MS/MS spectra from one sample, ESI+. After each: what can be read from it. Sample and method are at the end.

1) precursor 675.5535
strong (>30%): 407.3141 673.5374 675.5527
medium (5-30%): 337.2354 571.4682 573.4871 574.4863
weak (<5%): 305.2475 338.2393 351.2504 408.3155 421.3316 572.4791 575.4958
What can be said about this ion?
Ion formula probably C40H76NaO6+. RT = 515 s.
Peak assignments: 675.5527 precursor; 573.4871 C37H65O4+ (loss of C3H11NaO2); 571.4682 C35H64NaO4+ (loss of C5H12O2); 351.2504 C19H36NaO4+; 305.2475 C20H33O2+

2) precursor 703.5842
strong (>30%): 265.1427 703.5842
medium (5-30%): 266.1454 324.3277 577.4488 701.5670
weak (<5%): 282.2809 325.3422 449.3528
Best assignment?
Ion formula probably C42H80NaO6+. RT = 516 s

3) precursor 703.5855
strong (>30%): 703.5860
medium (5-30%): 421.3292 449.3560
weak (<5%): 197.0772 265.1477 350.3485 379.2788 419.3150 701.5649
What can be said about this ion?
Ion formula probably C42H80NaO6+. RT = 521 s

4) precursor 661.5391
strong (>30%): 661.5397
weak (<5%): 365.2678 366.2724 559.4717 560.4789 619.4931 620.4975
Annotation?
Ion formula probably C39H74NaO6+. RT = 506 s.
Peak assignments: 661.5397 precursor; 559.4717 C36H63O4+ (loss of C3H11NaO2); 365.2678 C22H37O4+

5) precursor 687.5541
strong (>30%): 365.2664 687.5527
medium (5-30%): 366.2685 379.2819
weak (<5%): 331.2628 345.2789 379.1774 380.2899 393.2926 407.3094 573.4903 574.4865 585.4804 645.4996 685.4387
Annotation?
Ion formula probably C41H76NaO6+. Another ion of the same compound would help confirm this. RT = 515 s.
Peak assignments: 687.5527 precursor; 345.2789 C23H37O2+; 331.2628 C22H35O2+

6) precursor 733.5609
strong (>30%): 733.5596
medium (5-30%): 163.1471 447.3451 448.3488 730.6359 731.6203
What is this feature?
Ion formula probably C42H78NaO8+. Another ion of the same compound would help confirm this. RT = 513 s

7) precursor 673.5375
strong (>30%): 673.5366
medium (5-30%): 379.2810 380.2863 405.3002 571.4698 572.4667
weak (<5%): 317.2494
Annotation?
Ion formula probably C40H74NaO6+. This scan alone may not settle the call. RT = 521 s.
Peak assignments: 673.5366 precursor; 405.3002 C25H41O4+; 379.2810 C21H40NaO4+

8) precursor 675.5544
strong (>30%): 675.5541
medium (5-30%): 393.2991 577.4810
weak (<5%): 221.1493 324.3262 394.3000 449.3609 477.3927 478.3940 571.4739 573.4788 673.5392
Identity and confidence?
Ion formula probably C42H75O6+. RT = 509 s.
Peak assignments: 675.5541 precursor; 577.4810 C36H65O5+ (loss of C6H10O); 477.3927 C30H53O4+ (loss of C12H22O2); 449.3609 C28H49O4+; 393.2991 C24H41O4+

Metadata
Mass spectrometer: maXis
Study design: Synthetic mixtures of acyl esters were made by esterification with fatty acids of different chain lengths and analysed by LC-MS/MS to create reference MS/MS spectra. These spectra support reverse metabolomics searches of public data. No biological comparison is designed.
Method: LC-MS/MS, maXis Q-ToF, positive mode
Material: synthetic acyl ester mixture with fatty acid C5:0
Run type: standard
Data set: Synthetic mixtures of acyl esters
